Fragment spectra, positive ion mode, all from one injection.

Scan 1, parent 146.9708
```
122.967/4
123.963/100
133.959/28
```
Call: Reads as inorganic or metal-containing ion. Estimated probability 0.80. RT 7.9 min.

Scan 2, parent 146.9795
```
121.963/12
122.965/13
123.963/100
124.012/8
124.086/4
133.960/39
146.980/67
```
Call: Reads as inorganic or metal-containing ion. Estimated probability 0.80. RT 5.4 min.

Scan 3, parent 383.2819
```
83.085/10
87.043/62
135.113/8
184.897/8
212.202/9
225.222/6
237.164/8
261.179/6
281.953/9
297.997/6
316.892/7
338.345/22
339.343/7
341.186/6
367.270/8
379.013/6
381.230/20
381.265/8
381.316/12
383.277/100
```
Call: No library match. No formula scored well. Low-mass fragments fit 87.043 C4H7O2+, 83.085 C6H11+. RT 9.3 min.

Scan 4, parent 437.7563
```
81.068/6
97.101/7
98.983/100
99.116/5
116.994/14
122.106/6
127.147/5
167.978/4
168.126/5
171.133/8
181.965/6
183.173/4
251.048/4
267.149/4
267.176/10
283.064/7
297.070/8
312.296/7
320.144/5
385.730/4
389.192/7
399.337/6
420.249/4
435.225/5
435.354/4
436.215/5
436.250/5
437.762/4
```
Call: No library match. No formula scored well. Low-mass fragments fit 99.116 C7H15+, 97.101 C7H13+. RT 8.0 min.

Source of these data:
Sample origin: Homo sapiens
Instrument: maXis impact HD
Extract: 90% ethanol-water
Material: stool (fecal swab)
Method: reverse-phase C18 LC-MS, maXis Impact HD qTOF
Data set: American Gut Phase 1 - Metabolomics
